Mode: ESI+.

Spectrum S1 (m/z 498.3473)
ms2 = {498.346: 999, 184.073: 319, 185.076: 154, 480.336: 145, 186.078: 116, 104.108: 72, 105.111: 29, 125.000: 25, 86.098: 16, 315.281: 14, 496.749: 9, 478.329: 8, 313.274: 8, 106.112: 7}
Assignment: Composition C24H51NO7P+; not identified further. The selected precursor is its M+2 isotope peak. Elutes at 97 s.

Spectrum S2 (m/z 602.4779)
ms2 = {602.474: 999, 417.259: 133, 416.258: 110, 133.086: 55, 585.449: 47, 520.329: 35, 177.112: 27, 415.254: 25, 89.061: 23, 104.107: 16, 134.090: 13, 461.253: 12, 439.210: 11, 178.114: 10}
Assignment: Best ion formula, uncertain: C30H66NO10+. The selected precursor is its M+2 isotope peak. Elutes at 95 s.

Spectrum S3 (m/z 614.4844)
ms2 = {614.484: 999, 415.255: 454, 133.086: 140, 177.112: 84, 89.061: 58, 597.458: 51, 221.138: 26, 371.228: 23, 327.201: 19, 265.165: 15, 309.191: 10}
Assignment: Main product ions: 415.255 C18H39O10+, 177.112 C8H17O4+, 133.086 C6H13O3+. Ion C31H68NO10+, likely [M+NH4]+ of C31H64O10; structure open. Confidence 0.85. Elutes at 113 s.
Structure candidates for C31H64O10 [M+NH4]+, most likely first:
  CCCCCCCCCCCCCOCCOCCOCCOCCOCCOCCOCCOCCOCCO, p=0.05
  CCCCCCCC(CCCCC)OCCOCCOCCOCCOCCOCCOCCOCCOCCO, p=0.05
  CCCCCCCCCCCC(C)OCCOCCOCCOCCOCCOCCOCCOCCOCCO (in silico), p=0.03
  something else, p=0.87

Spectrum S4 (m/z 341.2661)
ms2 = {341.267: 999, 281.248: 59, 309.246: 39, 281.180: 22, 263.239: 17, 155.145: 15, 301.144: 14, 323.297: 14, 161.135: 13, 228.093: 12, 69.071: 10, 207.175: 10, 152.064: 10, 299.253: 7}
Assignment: Composition C18H38NaO4+; not identified further. Another ion of the same compound would help confirm this. Elutes at 111 s.

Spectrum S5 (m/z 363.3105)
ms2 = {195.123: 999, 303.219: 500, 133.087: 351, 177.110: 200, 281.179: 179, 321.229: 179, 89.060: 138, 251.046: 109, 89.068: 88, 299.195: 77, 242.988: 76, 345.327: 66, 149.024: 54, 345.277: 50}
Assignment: Tentatively 3,6,9,12-Tetraoxatetracosan-1-ol, CCCCCCCCCCCCOCCOCCOCCOCCO or a related isomer (C20H42O5, [M+H]+). Class: Organooxygen compounds. This scan alone may not settle the call. Confidence 0.52. Elutes at 109 s.
Structure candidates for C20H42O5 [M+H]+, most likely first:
  3,6,9,12-Tetraoxatetracosan-1-ol, CCCCCCCCCCCCOCCOCCOCCOCCO, p=0.52
  2-[2-[2-(2-dodecan-2-yloxyethoxy)ethoxy]ethoxy]ethanol, CCCCCCCCCCC(C)OCCOCCOCCOCCO, p=0.07
  something else, p=0.41

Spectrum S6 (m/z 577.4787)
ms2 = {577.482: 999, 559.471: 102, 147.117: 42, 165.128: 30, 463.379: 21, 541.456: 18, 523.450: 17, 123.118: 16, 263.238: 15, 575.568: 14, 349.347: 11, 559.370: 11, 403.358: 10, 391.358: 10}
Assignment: Candidate ion formulas, none certain: C31H65N2O7+ (score 0.72, explains 73%); C34H66NaO5+ (score 0.28, explains 88%). If right, neutral C31H64N2O7, [M+H]+. If C31H65N2O7+: assigned ions: 559.471 C31H63N2O6+, 165.128 C11H17O+, 147.117 C11H15+. Precursor loses H2O to 559.471, 2 H2O to 541.456. Elutes at 113 s.

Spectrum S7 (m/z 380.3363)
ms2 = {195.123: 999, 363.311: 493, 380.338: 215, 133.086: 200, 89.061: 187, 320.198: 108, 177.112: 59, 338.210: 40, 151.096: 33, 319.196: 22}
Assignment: [M+NH4]+ of C20H42O5; probably 3,6,9,12-Tetraoxatetracosan-1-ol, CCCCCCCCCCCCOCCOCCOCCOCCO or a near isomer. Class: Organooxygen compounds. Confidence 0.79. Elutes at 109 s.
Structure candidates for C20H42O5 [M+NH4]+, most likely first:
  3,6,9,12-Tetraoxatetracosan-1-ol, CCCCCCCCCCCCOCCOCCOCCOCCO, p=0.79
  2-[2-[2-[2-(3-methylundecoxy)ethoxy]ethoxy]ethoxy]ethanol, CCCCCCCCC(C)CCOCCOCCOCCOCCO, p=0.04
  something else, p=0.17

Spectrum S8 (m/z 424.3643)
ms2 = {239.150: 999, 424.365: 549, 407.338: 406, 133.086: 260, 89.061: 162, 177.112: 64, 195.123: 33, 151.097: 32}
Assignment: Main product ions: 407.338 C22H47O6+, 239.150 C10H23O6+. [M+NH4]+ of C22H46O6; probably Laureth-5, CCCCCCCCCCCCOCCOCCOCCOCCOCCO or a near isomer. Confidence 0.78. Elutes at 106 s.
Structure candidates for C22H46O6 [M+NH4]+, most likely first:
  Laureth-5, CCCCCCCCCCCCOCCOCCOCCOCCOCCO, p=0.78
  CCCCCCCCCCC(C)OCCOCCOCCOCCOCCO, p=0.04
  something else, p=0.18

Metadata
Run details: run type: pooled QC
Study: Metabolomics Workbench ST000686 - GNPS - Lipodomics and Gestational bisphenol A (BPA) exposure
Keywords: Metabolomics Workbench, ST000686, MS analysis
